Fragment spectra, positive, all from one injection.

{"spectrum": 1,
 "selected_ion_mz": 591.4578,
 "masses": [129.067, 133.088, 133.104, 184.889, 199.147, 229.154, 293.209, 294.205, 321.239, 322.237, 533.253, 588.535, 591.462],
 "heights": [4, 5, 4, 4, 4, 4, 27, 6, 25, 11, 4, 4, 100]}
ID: Tentative composition C34H64NaO6+. A better scan would help confirm this. Confidence 0.73. Retention 8.6 min.
Peaks: 293.209 = C16H30NaO3+; 321.239 = C18H34NaO3+; 591.462 = C34H64NaO6+ (precursor)

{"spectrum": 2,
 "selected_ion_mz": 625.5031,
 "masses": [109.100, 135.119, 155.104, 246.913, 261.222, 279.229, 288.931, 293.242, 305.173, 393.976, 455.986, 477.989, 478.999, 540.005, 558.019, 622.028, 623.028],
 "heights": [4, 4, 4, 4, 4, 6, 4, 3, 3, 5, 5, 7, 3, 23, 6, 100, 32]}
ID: Tentative composition C37H69O7+. Another ion of the same compound would help confirm this. Some main peaks are unassigned, so the spectrum may be mixed. Retention 8.7 min.

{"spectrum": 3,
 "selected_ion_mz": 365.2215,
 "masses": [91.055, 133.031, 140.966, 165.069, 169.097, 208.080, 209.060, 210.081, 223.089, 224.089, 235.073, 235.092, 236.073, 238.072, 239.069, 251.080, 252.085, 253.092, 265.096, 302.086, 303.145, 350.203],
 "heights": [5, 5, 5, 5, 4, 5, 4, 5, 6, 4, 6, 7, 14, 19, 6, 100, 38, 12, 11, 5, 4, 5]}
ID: The ion is C23H29N2O2+. A better scan would help confirm this. Retention 8.8 min.

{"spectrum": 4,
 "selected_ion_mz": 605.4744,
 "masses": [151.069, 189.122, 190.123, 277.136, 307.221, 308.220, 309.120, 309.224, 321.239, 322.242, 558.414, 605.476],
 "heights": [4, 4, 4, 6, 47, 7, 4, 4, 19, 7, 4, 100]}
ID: Tentative composition C35H66NaO6+. A better scan would help confirm this. Retention 9.4 min.

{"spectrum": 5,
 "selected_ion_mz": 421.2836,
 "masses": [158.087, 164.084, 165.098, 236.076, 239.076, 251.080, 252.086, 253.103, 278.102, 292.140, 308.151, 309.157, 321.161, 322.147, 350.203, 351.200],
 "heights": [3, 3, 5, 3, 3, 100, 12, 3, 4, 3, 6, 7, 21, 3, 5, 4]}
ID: The ion is C27H37N2O2+. A better scan would help confirm this. Retention 9.9 min.

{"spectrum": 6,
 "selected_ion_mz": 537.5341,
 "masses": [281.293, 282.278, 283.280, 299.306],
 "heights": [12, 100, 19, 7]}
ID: The ion is C34H69N2O2+. A better scan would help confirm this. Retention 10.1 min.

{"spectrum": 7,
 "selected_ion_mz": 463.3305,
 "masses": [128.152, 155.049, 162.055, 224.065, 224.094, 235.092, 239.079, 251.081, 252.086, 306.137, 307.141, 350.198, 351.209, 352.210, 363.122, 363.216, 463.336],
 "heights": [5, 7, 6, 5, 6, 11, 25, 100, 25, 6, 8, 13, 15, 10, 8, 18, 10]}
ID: Likely formula C30H42N2O2 ([M+H]+, ion C30H43N2O2+). Class: Anthracenes. A better scan would help confirm this. Confidence 0.86. Retention 10.7 min.
Peaks: 155.049 = C11H7O+; 162.055 = C9H8NO2+; 251.081 = C15H11N2O2+; 350.198 = C22H26N2O2+•; 463.336 = C30H43N2O2+ (precursor)
Candidates for C30H42N2O2 [M+H]+, with the chance of each: 1,4-bis(2-ethylhexylamino)anthracene-9,10-dione, CCCCC(CC)CNc1ccc(NCC(CC)CCCC)c2c1C(=O)c1ccccc1C2=O (15%); 1,4-bis(octylamino)anthracene-9,10-dione, CCCCCCCCNc1ccc(NCCCCCCCC)c2c1C(=O)c1ccccc1C2=O (12%); none of these (73%)

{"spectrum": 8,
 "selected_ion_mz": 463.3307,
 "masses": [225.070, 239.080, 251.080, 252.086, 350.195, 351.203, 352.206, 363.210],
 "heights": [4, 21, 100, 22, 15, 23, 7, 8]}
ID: The ion is C30H43N2O2+. A better scan would help confirm this. Retention 10.7 min.

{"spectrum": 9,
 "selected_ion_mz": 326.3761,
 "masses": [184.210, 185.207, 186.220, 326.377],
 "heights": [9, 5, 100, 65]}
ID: Tentative composition C22H48N+. A better scan would help confirm this. Retention 11.2 min.

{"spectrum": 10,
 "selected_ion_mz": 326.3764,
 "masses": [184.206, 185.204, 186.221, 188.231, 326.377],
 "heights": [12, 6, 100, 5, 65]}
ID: [M]+ of C22H48N; probably Didecyl-dimethylammonium, CCCCCCCCCC[N+](C)(C)CCCCCCCCCC or a near isomer. Class: Organonitrogen compounds. Confidence 0.84. Retention 11.7 min.
Peaks: 184.206 = C12H26N+ (loss of C10H22); 186.221 = C12H28N+ (loss of C10H20); 326.377 = C22H48N+ (precursor)
Candidates for C22H48N [M]+, with the chance of each: Didecyl-dimethylammonium, CCCCCCCCCC[N+](C)(C)CCCCCCCCCC (48%); none of these (52%)

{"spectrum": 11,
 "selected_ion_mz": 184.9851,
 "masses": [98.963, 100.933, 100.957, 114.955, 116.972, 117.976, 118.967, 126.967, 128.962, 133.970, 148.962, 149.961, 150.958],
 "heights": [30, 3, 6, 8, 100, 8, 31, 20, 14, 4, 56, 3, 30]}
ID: Likely inorganic or metal-containing ion. Confidence 0.80. Retention 13.7 min.

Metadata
Species: Mus musculus
Acquired on: maXis
Preparation in this study: Fecal extracts analysed by LC-MS/MS on a maXis qTOF instrument; solvent blanks were run between samples.
Run details: material: feces; time: week 1; method: maXis qTOF, LC-MS/MS; treatment: antibiotics (ampicillin, vancomycin, neomycin, metronidazole) and bile acid gavage
Title: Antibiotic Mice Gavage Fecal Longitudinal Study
